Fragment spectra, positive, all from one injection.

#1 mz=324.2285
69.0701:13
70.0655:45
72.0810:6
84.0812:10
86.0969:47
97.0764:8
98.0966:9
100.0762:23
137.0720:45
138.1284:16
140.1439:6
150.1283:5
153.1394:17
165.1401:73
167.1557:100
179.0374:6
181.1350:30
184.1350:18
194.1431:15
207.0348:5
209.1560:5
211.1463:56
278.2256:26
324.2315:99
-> Small ions: 140.1439 C9H18N+, 100.0762 C5H10NO+, 98.0966 C6H12N+, 97.0764 C5H9N2+, 86.0969 C5H12N+, 84.0812 C5H10N+, 72.0810 C4H10N+, 70.0655 C4H8N+, 69.0701 C5H9+. No formula scored well. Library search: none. Retention time: 230 s.

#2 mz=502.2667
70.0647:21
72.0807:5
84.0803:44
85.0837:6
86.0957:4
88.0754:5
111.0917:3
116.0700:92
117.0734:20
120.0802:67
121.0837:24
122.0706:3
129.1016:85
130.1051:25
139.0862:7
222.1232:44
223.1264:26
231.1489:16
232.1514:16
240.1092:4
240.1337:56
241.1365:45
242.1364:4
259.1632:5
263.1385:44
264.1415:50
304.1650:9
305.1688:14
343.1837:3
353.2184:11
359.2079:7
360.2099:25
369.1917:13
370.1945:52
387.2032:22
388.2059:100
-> Ion C25H36N5O6+, likely [M+H]+ of C25H35N5O6; structure open. Retention time: 214 s.
Ranked candidates for C25H35N5O6 [M+H]+: NCCCCC(NC(=O)C1CCC(=O)N1)C(=O)NC(Cc1ccccc1)C(=O)N1CCCC1C(=O)O (in silico) (0.20) | none of these (0.80)
Peaks: m/z 70.0647 C4H8N+ | m/z 72.0807 C4H10N+ | m/z 84.0803 C5H10N+ | m/z 88.0754 C4H10NO+ | m/z 116.0700 C5H10NO2+ | m/z 120.0802 C8H10N+ | m/z 129.1016 C6H13N2O+ | m/z 139.0862 C7H11N2O+ | m/z 222.1232 C11H16N3O2+ | m/z 231.1489 C14H19N2O+ | m/z 240.1092 C9H14N5O3+ | m/z 240.1337 C11H18N3O3+ | m/z 263.1385 C14H19N2O3+ | m/z 304.1650 C16H22N3O3+ | m/z 353.2184 C17H29N4O4+ | m/z 359.2079 C19H27N4O3+ | m/z 369.1917 C20H25N4O3+ | m/z 387.2032 C20H27N4O4+

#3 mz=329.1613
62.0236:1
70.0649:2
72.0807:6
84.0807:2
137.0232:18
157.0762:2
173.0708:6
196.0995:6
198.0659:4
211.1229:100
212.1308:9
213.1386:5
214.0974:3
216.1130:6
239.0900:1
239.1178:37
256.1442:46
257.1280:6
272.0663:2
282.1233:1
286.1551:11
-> Losses from the precursor: HNCO to 286.1551. Candidate ion formulas, none certain: C17H21N4O3+ (96% of fragment height). The first would be C17H20N4O3 as [M+H]+. Assuming C17H21N4O3+: fragments: 286.1551 C16H20N3O2+, 257.1280 C15H17N2O2+, 256.1442 C15H18N3O+, 239.1178 C15H15N2O+, 216.1130 C12H14N3O+, 213.1386 C14H17N2+, 211.1229 C14H15N2+, 198.0659 C11H8N3O+, 173.0708 C10H9N2O+, 137.0232 C7H5O3+, 72.0807 C4H10N+. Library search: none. Retention time: 231 s.

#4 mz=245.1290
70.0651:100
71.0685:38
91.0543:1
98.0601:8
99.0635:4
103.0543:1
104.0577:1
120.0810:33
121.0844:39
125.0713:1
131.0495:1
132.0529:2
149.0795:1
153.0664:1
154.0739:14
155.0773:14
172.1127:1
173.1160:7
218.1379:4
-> Tentatively cyclo(L-Phe-D-Pro), O=C1NC(Cc2ccccc2)C(=O)N2CCCC12 or a related isomer (C14H16N2O2, [M+H]+). Class: Carboxylic acids and derivatives. Retention time: 250 s.
Ranked candidates for C14H16N2O2 [M+H]+: cyclo(L-Phe-D-Pro), O=C1NC(Cc2ccccc2)C(=O)N2CCCC12 (0.48) | none of these (0.52)
Peaks: m/z 70.0651 C4H8N+ | m/z 98.0601 C5H8NO+ | m/z 120.0810 C8H10N+ | m/z 154.0739 C7H10N2O2+•

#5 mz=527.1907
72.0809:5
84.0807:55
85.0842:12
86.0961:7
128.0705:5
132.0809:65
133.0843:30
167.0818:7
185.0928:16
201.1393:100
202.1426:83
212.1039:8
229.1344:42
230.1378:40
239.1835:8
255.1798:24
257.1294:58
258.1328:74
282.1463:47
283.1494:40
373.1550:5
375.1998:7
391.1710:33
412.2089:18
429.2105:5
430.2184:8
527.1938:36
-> Tentatively Cepaciachelin, NCCCCNC(=O)C(CCCCNC(=O)c1cccc(O)c1O)NC(=O)c1cccc(O)c1O (C24H32N4O7, [M+K]+). Class: Benzene and substituted derivatives. This ion alone may not settle the call. Retention time: 247 s.
Peaks: m/z 72.0809 C4H10N+ | m/z 84.0807 C5H10N+ | m/z 86.0961 C5H12N+ | m/z 128.0705 C6H10NO2+ | m/z 132.0809 C9H10N+ | m/z 167.0818 C8H11N2O2+ | m/z 185.0928 C8H13N2O3+ | m/z 201.1393 C13H17N2+ | m/z 258.1328 C12H20NO5+ | m/z 282.1463 C13H25KNO3+ | m/z 283.1494 C10H23N2O7+ | m/z 373.1550 C23H21N2O3+ | m/z 412.2089 C19H30N3O7+ | m/z 527.1938 precursor

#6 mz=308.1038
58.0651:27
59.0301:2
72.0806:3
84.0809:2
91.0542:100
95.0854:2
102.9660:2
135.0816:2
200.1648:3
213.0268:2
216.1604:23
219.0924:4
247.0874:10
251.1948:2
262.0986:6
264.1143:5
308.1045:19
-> Best ion formula, uncertain: C17H14N3O3+. Retention time: 212 s.
Peaks: m/z 91.0542 C7H7+ | m/z 247.0874 C16H11N2O+ loss of CH3NO2 | m/z 308.1045 precursor

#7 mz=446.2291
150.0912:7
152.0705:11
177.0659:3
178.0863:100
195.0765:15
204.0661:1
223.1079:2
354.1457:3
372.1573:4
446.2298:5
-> Best ion formula, uncertain: C23H32N3O6+. Retention time: 221 s.
Ranked candidates for C23H28N2O6 [M+NH4]+: Carapanaubine, COC(=O)C1=COC(C)C2CN3CCC4(C(=O)Nc5cc(OC)c(OC)cc54)C3CC12 (0.15) | none of these (0.85)
Peaks: m/z 150.0912 C9H12NO+ | m/z 152.0705 C8H10NO2+ | m/z 178.0863 C10H12NO2+ | m/z 195.0765 C9H11N2O3+ | m/z 446.2298 precursor

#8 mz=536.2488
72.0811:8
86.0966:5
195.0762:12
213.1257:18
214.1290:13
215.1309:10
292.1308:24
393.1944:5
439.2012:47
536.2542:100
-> Small ions: 86.0966 C5H12N+, 72.0811 C4H10N+. No formula scored well. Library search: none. Retention time: 243 s.

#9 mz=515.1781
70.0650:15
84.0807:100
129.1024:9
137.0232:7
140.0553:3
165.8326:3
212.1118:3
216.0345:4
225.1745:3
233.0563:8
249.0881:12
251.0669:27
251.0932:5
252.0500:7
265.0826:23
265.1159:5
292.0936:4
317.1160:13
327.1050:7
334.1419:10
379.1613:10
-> Small ions: 129.1024 C6H13N2O+, 84.0807 C5H10N+, 70.0650 C4H8N+. Candidate ion formulas, none certain: C24H27N4O9+ (92% of fragment height). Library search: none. Retention time: 263 s.

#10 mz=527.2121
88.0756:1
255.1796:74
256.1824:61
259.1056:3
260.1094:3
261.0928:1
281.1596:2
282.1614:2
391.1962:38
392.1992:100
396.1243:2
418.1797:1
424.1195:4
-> Ion C24H32N4NaO8+, likely [M+Na]+ of C24H32N4O8; structure open. This ion alone may not settle the call. Retention time: 240 s.
Peaks: m/z 255.1796 C10H24N4NaO2+ | m/z 256.1824 C18H24O+•

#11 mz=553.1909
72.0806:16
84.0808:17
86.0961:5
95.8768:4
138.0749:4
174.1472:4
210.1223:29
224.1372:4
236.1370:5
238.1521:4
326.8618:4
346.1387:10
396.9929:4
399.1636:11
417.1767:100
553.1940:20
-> Small ions: 86.0961 C5H12N+, 84.0808 C5H10N+, 72.0806 C4H10N+. No formula scored well. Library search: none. Retention time: 256 s.

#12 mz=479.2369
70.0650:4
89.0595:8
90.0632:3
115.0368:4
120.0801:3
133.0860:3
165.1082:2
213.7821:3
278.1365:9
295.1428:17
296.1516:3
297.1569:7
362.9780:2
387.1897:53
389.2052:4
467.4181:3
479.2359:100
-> Small ions: 133.0860 C6H13O3+, 89.0595 C4H9O2+, 70.0650 C4H8N+. No formula scored well. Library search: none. Retention time: 224 s.

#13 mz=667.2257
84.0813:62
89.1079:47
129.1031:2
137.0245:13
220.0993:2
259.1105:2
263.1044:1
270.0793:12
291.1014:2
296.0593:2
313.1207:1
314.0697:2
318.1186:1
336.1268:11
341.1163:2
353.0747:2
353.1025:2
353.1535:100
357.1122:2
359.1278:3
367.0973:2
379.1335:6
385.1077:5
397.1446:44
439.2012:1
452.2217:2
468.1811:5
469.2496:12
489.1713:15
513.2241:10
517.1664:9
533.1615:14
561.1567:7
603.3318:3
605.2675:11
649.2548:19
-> Small ions: 89.1079 C4H13N2+, 84.0813 C5H10N+. No formula scored well. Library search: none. Retention time: 251 s.

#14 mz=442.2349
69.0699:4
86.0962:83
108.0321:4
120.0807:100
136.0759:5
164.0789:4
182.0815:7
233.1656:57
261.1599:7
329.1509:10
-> Ion C24H32N3O5+, likely [M+H]+ of C24H31N3O5; structure open. Retention time: 244 s.
Ranked candidates for C24H31N3O5 [M+H]+: Ile-Phe-Tyr, CCC(C)C(N)C(=O)NC(Cc1ccccc1)C(=O)NC(Cc1ccc(O)cc1)C(=O)O (0.20) | none of these (0.80)
Peaks: m/z 86.0962 C5H12N+ | m/z 120.0807 C8H10N+ | m/z 136.0759 C8H10NO+ | m/z 182.0815 C9H12NO3+ | m/z 233.1656 C14H21N2O+ | m/z 261.1599 C15H21N2O2+

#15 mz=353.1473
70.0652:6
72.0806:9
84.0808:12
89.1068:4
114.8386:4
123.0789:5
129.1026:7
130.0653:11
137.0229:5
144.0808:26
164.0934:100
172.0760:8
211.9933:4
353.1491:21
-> Small ions: 164.0934 C7H10N5+, 144.0808 C10H10N+, 130.0653 C9H8N+, 129.1026 C6H13N2O+, 84.0808 C5H10N+, 72.0806 C4H10N+, 70.0652 C4H8N+. Candidate ion formulas, none certain: C16H17N8O2+ (86% of fragment height). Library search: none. Retention time: 258 s.

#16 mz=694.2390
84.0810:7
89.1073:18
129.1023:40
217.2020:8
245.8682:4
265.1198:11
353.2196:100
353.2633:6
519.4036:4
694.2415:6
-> Small ions: 129.1023 C6H13N2O+, 89.1073 C4H13N2+, 84.0810 C5H10N+. No formula scored well. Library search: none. Retention time: 244 s.

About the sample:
Species: Burkholderia
Acquired on: Orbitrap ID-X
This injection: medium: M9; extract: butanol; method: Orbitrap ID-X LC-MS/MS
Study: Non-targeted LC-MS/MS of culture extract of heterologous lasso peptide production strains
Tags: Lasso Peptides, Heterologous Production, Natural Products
